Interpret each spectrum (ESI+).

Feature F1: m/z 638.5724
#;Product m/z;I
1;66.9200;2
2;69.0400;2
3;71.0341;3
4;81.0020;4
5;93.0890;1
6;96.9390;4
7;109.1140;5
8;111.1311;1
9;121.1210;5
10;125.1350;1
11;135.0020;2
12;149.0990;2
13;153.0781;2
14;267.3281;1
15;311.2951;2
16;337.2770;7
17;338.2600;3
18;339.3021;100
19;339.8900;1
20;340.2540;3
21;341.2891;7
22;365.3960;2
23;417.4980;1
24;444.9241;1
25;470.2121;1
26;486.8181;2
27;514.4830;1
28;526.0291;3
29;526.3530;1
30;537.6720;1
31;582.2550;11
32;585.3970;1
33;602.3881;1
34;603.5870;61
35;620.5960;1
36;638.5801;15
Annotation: Tentative composition C39H76NO5+. It comes off at 1948 s.

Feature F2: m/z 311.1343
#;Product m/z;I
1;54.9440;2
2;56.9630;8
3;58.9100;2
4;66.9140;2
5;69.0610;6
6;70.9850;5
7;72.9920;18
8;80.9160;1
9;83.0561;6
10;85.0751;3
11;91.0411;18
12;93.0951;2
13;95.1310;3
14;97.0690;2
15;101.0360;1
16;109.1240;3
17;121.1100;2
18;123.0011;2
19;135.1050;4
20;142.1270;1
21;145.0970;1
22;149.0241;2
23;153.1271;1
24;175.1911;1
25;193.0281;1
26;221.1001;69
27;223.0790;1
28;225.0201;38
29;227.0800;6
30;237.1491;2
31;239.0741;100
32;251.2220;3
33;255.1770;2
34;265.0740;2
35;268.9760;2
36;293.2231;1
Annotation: Reads as siloxane background ion. A better scan would help confirm this. (p = 0.93). It comes off at 1948 s.

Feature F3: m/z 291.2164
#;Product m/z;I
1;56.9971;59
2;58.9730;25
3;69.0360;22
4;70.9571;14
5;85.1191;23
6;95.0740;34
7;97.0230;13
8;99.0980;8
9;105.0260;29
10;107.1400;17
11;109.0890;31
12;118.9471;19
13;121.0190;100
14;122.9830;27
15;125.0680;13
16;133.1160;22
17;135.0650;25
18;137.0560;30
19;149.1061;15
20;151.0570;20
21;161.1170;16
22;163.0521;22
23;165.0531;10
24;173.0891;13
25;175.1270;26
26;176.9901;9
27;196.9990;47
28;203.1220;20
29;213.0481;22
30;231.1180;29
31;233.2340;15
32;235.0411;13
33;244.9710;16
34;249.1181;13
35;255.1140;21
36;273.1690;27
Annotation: Unknown. It comes off at 1946 s.

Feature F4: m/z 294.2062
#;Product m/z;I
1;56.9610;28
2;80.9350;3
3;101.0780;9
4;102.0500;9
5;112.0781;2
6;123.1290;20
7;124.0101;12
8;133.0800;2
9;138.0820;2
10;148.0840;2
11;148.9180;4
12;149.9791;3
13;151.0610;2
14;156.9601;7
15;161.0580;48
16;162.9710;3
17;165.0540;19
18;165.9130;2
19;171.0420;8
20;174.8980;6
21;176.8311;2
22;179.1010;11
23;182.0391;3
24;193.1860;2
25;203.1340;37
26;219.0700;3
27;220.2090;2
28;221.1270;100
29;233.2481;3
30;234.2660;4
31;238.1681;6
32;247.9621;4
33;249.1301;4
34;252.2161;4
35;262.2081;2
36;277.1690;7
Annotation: Tentative composition C17H28NO3+. Some main peaks are unassigned, so the spectrum may be mixed. It comes off at 1948 s.

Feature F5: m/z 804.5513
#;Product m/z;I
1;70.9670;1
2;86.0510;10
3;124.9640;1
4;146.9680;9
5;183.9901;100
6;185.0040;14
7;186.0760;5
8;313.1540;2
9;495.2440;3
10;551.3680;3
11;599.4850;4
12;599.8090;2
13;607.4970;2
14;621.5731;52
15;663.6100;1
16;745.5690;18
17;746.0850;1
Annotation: Tentative composition C46H79NO8P+. A better scan would help confirm this. Some main peaks are unassigned, so the spectrum may be mixed. It comes off at 1946 s.

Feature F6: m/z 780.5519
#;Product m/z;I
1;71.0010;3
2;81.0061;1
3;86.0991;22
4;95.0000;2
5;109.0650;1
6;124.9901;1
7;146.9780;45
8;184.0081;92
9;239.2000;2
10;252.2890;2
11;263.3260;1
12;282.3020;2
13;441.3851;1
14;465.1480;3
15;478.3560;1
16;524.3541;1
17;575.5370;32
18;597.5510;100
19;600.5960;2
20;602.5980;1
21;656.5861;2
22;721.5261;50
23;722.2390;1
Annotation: Tentative composition C42H80NNaO8P+. It comes off at 1946 s.

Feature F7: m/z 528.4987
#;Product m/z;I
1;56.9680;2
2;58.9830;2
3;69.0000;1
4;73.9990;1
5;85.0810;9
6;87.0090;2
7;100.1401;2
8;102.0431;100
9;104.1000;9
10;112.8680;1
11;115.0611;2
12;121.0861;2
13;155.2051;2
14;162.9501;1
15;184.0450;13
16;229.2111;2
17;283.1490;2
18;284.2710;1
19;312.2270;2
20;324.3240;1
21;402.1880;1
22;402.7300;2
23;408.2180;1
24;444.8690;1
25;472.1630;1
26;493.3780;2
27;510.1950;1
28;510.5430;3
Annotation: Tentative composition C32H66NO4+. Some main peaks are unassigned, so the spectrum may be mixed. It comes off at 1948 s.

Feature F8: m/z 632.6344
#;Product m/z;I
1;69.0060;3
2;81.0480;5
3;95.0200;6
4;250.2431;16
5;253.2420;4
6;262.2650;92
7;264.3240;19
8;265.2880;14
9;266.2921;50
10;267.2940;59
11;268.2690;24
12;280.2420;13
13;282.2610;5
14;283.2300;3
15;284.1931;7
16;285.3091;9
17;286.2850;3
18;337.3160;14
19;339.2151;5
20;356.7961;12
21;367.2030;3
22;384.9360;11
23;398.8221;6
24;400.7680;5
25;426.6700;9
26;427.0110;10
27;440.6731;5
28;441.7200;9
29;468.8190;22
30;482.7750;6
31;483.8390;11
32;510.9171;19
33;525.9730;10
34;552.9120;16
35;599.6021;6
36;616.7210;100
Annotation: Tentative composition C42H82NO2+. Some main peaks are unassigned, so the spectrum may be mixed. It comes off at 1948 s.

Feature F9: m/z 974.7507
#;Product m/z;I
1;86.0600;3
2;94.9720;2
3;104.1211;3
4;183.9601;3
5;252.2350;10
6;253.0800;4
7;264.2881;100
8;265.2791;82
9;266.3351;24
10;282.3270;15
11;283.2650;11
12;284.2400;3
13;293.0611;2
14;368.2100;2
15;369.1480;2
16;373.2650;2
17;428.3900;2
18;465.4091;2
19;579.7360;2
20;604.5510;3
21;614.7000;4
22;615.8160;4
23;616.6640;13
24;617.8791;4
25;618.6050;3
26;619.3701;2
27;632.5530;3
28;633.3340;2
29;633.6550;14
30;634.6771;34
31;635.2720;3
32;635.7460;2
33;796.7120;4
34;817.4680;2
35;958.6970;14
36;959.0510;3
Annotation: Tentative composition C54H104NO13+. A better scan would help confirm this. It comes off at 1948 s.

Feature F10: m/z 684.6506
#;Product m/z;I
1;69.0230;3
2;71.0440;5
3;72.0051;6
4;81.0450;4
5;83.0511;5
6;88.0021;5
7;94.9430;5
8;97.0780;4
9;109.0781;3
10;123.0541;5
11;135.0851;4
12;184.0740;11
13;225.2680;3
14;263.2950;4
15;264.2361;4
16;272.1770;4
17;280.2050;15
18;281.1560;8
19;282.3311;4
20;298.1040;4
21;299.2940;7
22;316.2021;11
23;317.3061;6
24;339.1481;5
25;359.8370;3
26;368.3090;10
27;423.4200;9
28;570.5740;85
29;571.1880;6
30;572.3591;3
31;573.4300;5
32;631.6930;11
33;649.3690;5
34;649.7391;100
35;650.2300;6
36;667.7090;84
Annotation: Tentative composition C42H86NO5+. Some main peaks are unassigned, so the spectrum may be mixed. It comes off at 1948 s.

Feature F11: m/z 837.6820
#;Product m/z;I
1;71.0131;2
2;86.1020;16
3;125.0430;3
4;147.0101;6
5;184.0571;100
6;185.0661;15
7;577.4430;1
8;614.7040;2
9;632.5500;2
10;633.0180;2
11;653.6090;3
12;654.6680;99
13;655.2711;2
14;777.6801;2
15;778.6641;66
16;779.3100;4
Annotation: Tentative composition C47H95N2NaO6P+. A better scan would help confirm this. (p = 0.72). It comes off at 1948 s.

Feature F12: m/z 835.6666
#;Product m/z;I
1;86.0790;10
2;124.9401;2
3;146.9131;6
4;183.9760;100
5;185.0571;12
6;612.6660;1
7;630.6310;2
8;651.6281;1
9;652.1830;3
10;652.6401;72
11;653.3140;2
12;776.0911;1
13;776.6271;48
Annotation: Likely formula C47H93N2O6P ([M+Na]+, ion C47H93N2NaO6P+). Likely class: Sphingolipids. A better scan would help confirm this. (p = 0.84). It comes off at 1948 s.
Peak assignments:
  183.9760 C4H4NNaO4P+

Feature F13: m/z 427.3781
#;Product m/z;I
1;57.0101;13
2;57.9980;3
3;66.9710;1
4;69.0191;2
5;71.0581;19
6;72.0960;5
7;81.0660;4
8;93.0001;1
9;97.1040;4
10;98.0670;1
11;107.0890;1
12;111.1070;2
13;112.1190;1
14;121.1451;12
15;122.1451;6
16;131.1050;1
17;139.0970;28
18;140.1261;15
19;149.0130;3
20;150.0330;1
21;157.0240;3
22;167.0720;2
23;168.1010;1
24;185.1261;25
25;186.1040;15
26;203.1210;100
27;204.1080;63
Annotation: The ion is C26H51O4+. A better scan would help confirm this. Some main peaks are unassigned, so the spectrum may be mixed. It comes off at 1947 s.

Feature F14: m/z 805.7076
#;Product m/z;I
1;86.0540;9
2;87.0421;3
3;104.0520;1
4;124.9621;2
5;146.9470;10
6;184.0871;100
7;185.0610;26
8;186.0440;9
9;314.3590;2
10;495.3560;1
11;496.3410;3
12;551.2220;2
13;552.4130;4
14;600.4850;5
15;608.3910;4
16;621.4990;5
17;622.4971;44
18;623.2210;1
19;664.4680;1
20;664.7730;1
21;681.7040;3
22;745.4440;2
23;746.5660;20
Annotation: Probably SM 41:0;O2, C46H95N2O6P, as [M+H]+. The selected precursor is its M+2 isotope peak. (p = 0.72). It comes off at 1948 s.

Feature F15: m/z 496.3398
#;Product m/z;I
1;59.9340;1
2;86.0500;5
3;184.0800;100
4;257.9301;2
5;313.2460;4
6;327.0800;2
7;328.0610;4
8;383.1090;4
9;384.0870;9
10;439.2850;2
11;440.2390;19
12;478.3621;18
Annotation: The ion is C24H51NO7P+. A better scan would help confirm this. It comes off at 1948 s.

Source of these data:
Source: Homo sapiens
Acquired on: Orbitrap Eclipse
Preparation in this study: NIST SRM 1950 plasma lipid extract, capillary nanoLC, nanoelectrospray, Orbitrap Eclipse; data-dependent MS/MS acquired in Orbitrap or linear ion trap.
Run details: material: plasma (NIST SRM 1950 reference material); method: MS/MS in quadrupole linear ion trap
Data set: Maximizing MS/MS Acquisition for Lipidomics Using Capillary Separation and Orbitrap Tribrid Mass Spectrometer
